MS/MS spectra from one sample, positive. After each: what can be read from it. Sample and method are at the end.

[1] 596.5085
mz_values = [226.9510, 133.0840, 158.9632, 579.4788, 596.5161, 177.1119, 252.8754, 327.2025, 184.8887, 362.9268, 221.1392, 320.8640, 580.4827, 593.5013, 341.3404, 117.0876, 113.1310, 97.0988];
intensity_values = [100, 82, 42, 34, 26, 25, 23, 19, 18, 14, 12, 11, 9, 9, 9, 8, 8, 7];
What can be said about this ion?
C32H70NO8+; most likely C32H66O8 as [M+NH4]+. No structure assigned. Some main peaks are unassigned, so the spectrum may be mixed. Retention time: 14.7 min.

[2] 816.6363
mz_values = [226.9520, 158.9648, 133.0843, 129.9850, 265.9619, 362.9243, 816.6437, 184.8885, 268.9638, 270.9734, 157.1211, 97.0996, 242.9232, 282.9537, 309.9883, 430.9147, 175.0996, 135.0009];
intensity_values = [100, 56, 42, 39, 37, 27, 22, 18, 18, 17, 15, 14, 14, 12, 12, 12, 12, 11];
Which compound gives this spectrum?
Tentative composition C42H90NO13+. This scan alone may not settle the call. Some main peaks are unassigned, so the spectrum may be mixed. Retention time: 14.6 min.

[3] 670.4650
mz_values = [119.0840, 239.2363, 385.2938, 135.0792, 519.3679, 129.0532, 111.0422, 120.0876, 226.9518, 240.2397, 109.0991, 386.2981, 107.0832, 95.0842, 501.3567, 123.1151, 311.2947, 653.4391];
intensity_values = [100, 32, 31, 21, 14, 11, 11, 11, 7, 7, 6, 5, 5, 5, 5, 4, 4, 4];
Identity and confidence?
Tentative composition C40H64NO7+. Estimated probability 0.70. Retention time: 15.0 min.
Fragment ions: 95.0842 = C7H11+ | 107.0832 = C8H11+ | 109.0991 = C8H13+ | 111.0422 = C6H7O2+ | 119.0840 = C9H11+ | 129.0532 = C6H9O3+ | 135.0792 = C9H11O+ | 239.2363 = C16H31O+ | 501.3567 = C31H49O5+ | 519.3679 = C31H51O6+

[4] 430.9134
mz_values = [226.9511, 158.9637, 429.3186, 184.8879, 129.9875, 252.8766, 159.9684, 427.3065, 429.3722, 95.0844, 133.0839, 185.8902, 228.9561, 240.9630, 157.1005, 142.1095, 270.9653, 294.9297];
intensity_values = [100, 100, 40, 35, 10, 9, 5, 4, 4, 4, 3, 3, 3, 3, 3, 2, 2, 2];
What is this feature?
Reads as inorganic or metal-containing ion. Estimated probability 0.80. Retention time: 14.6 min.

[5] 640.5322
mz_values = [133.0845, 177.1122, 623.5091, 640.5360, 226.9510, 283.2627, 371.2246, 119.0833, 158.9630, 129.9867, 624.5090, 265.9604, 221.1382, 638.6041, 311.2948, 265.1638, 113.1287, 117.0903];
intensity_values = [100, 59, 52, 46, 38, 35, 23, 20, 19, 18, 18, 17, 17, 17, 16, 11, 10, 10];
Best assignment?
Tentatively CCCCCCCCCCCCCCCCCCOCCOCCOCCOCCOCCOCCOCCOCCO or a related isomer (C34H70O9, [M+NH4]+). Likely class: Organooxygen compounds. Estimated probability 0.51. Retention time: 14.7 min.
Fragment ions: 117.0903 = C6H13O2+ | 119.0833 = C9H11+ | 265.1638 = C12H25O6+ | 283.2627 = C18H35O2+ | 311.2948 = C20H39O2+ | 371.2246 = C16H35O9+ | 623.5091 = C34H71O9+ loss of NH3 | 640.5360 = C34H74NO9+ (precursor)
Structure candidates for C34H70O9 [M+NH4]+, most likely first: 32% CCCCCCCCCCCCCCCCCCOCCOCCOCCOCCOCCOCCOCCOCCO | 68% not listed

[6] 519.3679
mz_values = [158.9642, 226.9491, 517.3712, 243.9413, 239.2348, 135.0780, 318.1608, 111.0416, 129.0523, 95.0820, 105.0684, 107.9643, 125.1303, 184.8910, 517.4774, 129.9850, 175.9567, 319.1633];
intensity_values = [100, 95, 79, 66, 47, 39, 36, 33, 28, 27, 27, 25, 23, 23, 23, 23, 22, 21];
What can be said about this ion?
Small ions: 125.1303 C9H17+. Retention time: 15.0 min.

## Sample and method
Sample origin: Xenorhabdus
Instrument: impact
Preparation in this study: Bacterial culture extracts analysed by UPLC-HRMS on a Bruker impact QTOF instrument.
Title: Xenorhabdus Photorhabdus GoetheUni
Keywords: Xenorhabdus, Photorhabus
